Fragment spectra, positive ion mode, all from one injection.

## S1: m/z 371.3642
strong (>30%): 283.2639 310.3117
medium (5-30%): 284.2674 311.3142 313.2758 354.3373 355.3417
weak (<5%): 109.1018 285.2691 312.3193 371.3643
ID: C22H47N2O2+; most likely C22H46N2O2 as [M+H]+. No structure assigned. Confidence 0.98. RT 8.3 min.
Peak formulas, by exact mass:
- 371.3643 C22H47N2O2+ (precursor)
- 354.3373 C22H44NO2+ loss of NH3
- 310.3117 C20H40NO+ loss of C2H7NO
- 283.2639 C18H35O2+ loss of C4H12N2
Chance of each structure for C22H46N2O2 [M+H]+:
- N-[2-(2-hydroxyethylamino)ethyl]octadecanamide, CCCCCCCCCCCCCCCCCC(=O)NCCNCCO, p=30%
- N-(2-aminoethyl)-N-(2-hydroxyethyl)octadecanamide, CCCCCCCCCCCCCCCCCC(=O)N(CCN)CCO, p=3%
- none of these, p=67%

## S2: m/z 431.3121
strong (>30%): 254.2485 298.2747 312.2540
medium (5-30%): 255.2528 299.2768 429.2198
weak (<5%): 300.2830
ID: C22H43N2O6+; most likely C22H42N2O6 as [M+H]+. No structure assigned. Likely class: Carboxylic acids and derivatives. A better scan would help confirm this. Confidence 0.89. RT 6.8 min.
Peak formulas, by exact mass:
- 312.2540 C18H34NO3+
- 298.2747 C18H36NO2+
- 254.2485 C16H32NO+
Chance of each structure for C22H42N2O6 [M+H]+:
- CCCCCCCCCCCCCC(=O)N(CCO)CCN(CC(=O)O)CC(=O)O, p=37%
- CCCCCCCCCCCCCCN(CCN(CC(=O)O)CC(=O)O)CC(=O)O, p=7%
- none of these, p=56%

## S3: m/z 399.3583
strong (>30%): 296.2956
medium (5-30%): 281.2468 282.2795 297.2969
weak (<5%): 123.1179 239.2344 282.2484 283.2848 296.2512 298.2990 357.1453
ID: Likely pendecamaine, CCCCCCCCCCCCCCCC(=O)NCCC[N+](C)(C)CC(=O)[O-] or a close isomer (C23H46N2O3, [M+H]+). Confidence 0.78. RT 7.8 min.
Peak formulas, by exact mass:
- 296.2956 C19H38NO+
- 282.2795 C18H36NO+
- 281.2468 C18H33O2+
Chance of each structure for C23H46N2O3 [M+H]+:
- pendecamaine, CCCCCCCCCCCCCCCC(=O)NCCC[N+](C)(C)CC(=O)[O-], p=78%
- none of these, p=22%

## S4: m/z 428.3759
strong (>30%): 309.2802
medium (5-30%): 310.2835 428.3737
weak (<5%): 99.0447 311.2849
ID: Tentatively CCCCCCCCC=CCCCCCCCC(=O)OCC[N+](C)(CCO)CCO or a related isomer (C25H50NO4, [M]+). Confidence 0.59. RT 8.4 min.
Peak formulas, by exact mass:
- 428.3737 C25H50NO4+ (precursor)
- 309.2802 C20H37O2+
Chance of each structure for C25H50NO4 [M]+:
- CCCCCCCCC=CCCCCCCCC(=O)OCC[N+](C)(CCO)CCO, p=59%
- none of these, p=41%

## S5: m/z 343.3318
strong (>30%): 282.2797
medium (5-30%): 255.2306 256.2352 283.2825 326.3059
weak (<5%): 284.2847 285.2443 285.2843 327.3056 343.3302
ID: C20H43N2O2+; most likely C20H42N2O2 as [M+H]+. No structure assigned. Confidence 0.99. RT 7.6 min.
Peak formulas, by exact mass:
- 343.3302 C20H43N2O2+ (precursor)
- 326.3059 C20H40NO2+ loss of NH3
- 282.2797 C18H36NO+ loss of C2H7NO
- 255.2306 C16H31O2+ loss of C4H12N2
Chance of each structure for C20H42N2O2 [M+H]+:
- N-[2-(2-hydroxyethylamino)ethyl]hexadecanamide, CCCCCCCCCCCCCCCC(=O)NCCNCCO, p=30%
- CCCCCCCCCCCCCCCC(=O)N(CCN)CCO (in silico), p=9%
- none of these, p=61%

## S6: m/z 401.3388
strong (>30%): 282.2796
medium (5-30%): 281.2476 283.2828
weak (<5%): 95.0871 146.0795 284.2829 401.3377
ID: Tentatively CCCCCCCCCCCCCCCC(=O)NCCN(CCO)CC(=O)O or a related isomer (C22H44N2O4, [M+H]+). Confidence 0.62. RT 7.7 min.
Peak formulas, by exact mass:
- 401.3377 C22H45N2O4+ (precursor)
- 282.2796 C18H36NO+
- 281.2476 C18H33O2+
Chance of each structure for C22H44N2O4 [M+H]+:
- CCCCCCCCCCCCCCCC(=O)NCCN(CCO)CC(=O)O, p=62%
- none of these, p=38%

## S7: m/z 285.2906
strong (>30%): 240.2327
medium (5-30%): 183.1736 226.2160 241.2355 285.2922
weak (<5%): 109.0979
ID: Likely N-[3-(Dimethylamino)propyl]dodecanamide, CCCCCCCCCCCC(=O)NCCCN(C)C or a close isomer (C17H36N2O, [M+H]+). Confidence 0.90. RT 6.3 min.
Peak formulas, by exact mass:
- 285.2922 C17H37N2O+ (precursor)
- 240.2327 C15H30NO+ loss of C2H7N
- 226.2160 C14H28NO+ loss of C3H9N
- 183.1736 C12H23O+
Chance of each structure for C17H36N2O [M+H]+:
- N-[3-(Dimethylamino)propyl]dodecanamide, CCCCCCCCCCCC(=O)NCCCN(C)C, p=90%
- none of these, p=10%

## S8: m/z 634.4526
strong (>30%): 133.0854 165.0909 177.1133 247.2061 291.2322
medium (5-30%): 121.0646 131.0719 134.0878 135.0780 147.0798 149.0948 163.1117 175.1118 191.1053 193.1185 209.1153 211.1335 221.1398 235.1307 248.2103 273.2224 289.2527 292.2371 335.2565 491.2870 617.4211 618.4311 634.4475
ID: [M+NH4]+ of C33H60O10; best candidate, uncertain: Nonoxynol-9, CCCCCCCCCc1ccc(OCCOCCOCCOCCOCCOCCOCCOCCOCCO)cc1. Likely class: Phenol ethers. Confidence 0.53. RT 8.5 min.
Peak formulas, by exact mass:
- 634.4475 C33H64NO10+ (precursor)
- 617.4211 C33H61O10+ loss of NH3
- 491.2870 C24H43O10+
- 335.2565 C21H35O3+
- 291.2322 C19H31O2+
- 289.2527 C20H33O+
- 273.2224 C19H29O+
- 247.2061 C17H27O+
- 235.1307 C14H19O3+
- 221.1398 C10H21O5+
- 211.1335 C12H19O3+
- 209.1153 C12H17O3+
- 191.1053 C12H15O2+
- 177.1133 C8H17O4+
- 175.1118 C12H15O+
- 165.0909 C10H13O2+
- 163.1117 C11H15O+
- 149.0948 C10H13O+
- 147.0798 C10H11O+
- 133.0854 C6H13O3+
- 131.0719 C6H11O3+
- 121.0646 C8H9O+
Chance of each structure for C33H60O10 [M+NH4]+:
- Nonoxynol-9, CCCCCCCCCc1ccc(OCCOCCOCCOCCOCCOCCOCCOCCOCCO)cc1, p=53%
- CCC(C)CCC(CC)c1ccc(OCCOCCOCCOCCOCCOCCOCCOCCOCCO)cc1, p=7%
- CCC(C)CC(C)(CC)c1ccc(OCCOCCOCCOCCOCCOCCOCCOCCOCCO)cc1, p=6%
- CCCCCCC(C)(C)c1ccc(OCCOCCOCCOCCOCCOCCOCCOCCOCCO)cc1, p=5%
- none of these, p=29%

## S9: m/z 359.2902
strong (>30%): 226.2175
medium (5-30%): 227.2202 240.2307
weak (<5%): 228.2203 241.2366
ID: C19H39N2O4+; most likely C19H38N2O4 as [M+H]+. No structure assigned. Confidence 0.73. RT 6.5 min.
Peak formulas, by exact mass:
- 240.2307 C15H30NO+
- 226.2175 C14H28NO+
Chance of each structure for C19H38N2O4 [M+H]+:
- CCCCCCCCCCCC(=O)NCCN(CCO)C(C)C(=O)O, p=14%
- CCCCCCCCCCCC(=O)NCCN(CCO)CCC(=O)O, p=11%
- none of these, p=75%

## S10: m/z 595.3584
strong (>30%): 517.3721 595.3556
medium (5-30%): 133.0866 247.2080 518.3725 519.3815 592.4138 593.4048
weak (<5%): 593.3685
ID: Ranked ion formulas (unconfirmed): C29H56O10P+ 0.12. RT 8.2 min.

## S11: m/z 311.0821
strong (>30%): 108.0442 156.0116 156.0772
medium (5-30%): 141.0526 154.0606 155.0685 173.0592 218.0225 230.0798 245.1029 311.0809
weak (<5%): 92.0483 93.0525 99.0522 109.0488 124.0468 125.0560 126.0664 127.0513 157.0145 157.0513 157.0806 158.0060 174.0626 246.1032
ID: Likely Sulfadimethoxine, COc1cc(NS(=O)(=O)c2ccc(N)cc2)nc(OC)n1 (C12H14N4O4S, [M+H]+). Confidence 0.79. RT 4.8 min.
Peak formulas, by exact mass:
- 311.0809 C12H15N4O4S+ (precursor)
- 245.1029 C12H13N4O2+ loss of H2O2S
- 218.0225 C6H8N3O4S+ loss of C6H7N
- 156.0772 C6H10N3O2+
- 156.0116 C6H6NO2S+
- 154.0606 C6H8N3O2+
- 108.0442 C6H6NO+
- 92.0483 C6H6N+
Chance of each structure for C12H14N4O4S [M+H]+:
- Sulfadimethoxine, COc1cc(NS(=O)(=O)c2ccc(N)cc2)nc(OC)n1, p=79%
- sulphamoprine, COc1cc(OC)nc(NS(=O)(=O)c2ccc(N)cc2)n1, p=9%
- Sulfadoxine, COc1ncnc(NS(=O)(=O)c2ccc(N)cc2)c1OC, p=5%
- none of these, p=7%

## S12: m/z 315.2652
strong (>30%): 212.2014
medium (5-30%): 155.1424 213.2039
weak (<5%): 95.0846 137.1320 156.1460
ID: [M+H]+ of C17H34N2O3; best candidate, uncertain: 2-[3-(decanoylamino)propyl-dimethylazaniumyl]acetate, CCCCCCCCCC(=O)NCCC[N+](C)(C)CC(=O)[O-]. Confidence 0.54. RT 5.5 min.
Peak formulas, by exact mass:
- 212.2014 C13H26NO+
- 155.1424 C10H19O+
Chance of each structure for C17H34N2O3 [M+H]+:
- 2-[3-(decanoylamino)propyl-dimethylazaniumyl]acetate, CCCCCCCCCC(=O)NCCC[N+](C)(C)CC(=O)[O-], p=54%
- none of these, p=46%

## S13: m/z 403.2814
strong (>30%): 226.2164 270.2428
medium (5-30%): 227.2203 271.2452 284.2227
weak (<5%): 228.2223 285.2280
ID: Ion formula probably C20H39N2O6+. Confidence 0.67. RT 6.1 min.
Peak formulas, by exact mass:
- 284.2227 C16H30NO3+
- 270.2428 C16H32NO2+
- 226.2164 C14H28NO+
Chance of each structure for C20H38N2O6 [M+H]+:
- CCCCCCCCCCCC(=O)N(CCO)CCN(CC(=O)O)CC(=O)O, p=28%
- CCCCCCCCCCCC(=O)NCCN(CCOCC(=O)O)CC(=O)O, p=10%
- none of these, p=62%

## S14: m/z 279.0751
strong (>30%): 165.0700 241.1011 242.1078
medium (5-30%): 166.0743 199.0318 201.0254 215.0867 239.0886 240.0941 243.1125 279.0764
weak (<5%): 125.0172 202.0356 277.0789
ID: Ion formula probably C19H14Cl+. The selected precursor is its M+2 isotope peak. Confidence 0.62. RT 5.9 min.

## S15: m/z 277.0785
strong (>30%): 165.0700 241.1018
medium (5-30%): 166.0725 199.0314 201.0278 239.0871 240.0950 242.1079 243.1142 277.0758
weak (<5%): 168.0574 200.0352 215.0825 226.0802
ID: Likely (2-Chlorophenyl)diphenylmethanol, OC(c1ccccc1)(c1ccccc1)c1ccccc1Cl (C19H15ClO, [M+H-H2O]+). Confidence 0.76. RT 5.9 min.
Peak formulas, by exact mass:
- 277.0758 C19H14Cl+ (precursor)
- 241.1018 C19H13+ loss of HCl
- 199.0314 C13H8Cl+ loss of C6H6
- 165.0700 C13H9+
Chance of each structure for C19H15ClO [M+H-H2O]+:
- (2-Chlorophenyl)diphenylmethanol, OC(c1ccccc1)(c1ccccc1)c1ccccc1Cl, p=76%
- none of these, p=24%

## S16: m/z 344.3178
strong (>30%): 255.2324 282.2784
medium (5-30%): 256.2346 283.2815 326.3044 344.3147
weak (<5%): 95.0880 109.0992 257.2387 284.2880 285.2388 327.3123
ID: Ion formula probably C20H42NO3+. Confidence 0.74. RT 7.6 min.
Peak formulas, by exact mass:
- 344.3147 C20H42NO3+ (precursor)
- 326.3044 C20H40NO2+ loss of H2O
- 282.2784 C18H36NO+ loss of C2H6O2
- 255.2324 C16H31O2+ loss of C4H11NO

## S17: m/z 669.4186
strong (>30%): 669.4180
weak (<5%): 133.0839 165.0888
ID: [M+Na]+ of C34H62O11; best candidate, uncertain: Oxtoxynol-10, CC(C)(C)CC(C)(C)c1ccc(OCCOCCOCCOCCOCCOCCOCCOCCOCCOCCO)cc1. Another ion of the same compound would help confirm this. Confidence 0.55. RT 7.9 min.
Peak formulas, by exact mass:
- 669.4180 C34H62NaO11+ (precursor)
- 165.0888 C8H14NaO2+
- 133.0839 C6H13O3+

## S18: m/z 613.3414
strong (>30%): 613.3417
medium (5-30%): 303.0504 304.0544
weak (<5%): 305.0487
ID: The ion is C26H54NaO14+. Another ion of the same compound would help confirm this. RT 4.1 min.

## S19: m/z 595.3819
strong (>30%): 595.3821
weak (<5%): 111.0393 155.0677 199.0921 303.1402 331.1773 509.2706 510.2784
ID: Tentatively CCCCCCCCCc1ccc(OCCOCCOCCOCCOCCOCCOCCOCCO)cc1 or a related isomer (C31H56O9, [M+Na]+). Another ion of the same compound would help confirm this. Confidence 0.52. RT 8.4 min.
Peak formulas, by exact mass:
- 595.3821 C31H56NaO9+ (precursor)
- 509.2706 C25H42NaO9+ loss of C6H14
- 331.1773 C16H27O7+
- 199.0921 C8H16NaO4+
- 155.0677 C6H12NaO3+

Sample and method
Source given for the study: Homo sapiens
Mass spectrometer: maXis
Material: child mattress dust
Health: no asthma
Dataset: Mattress Dust
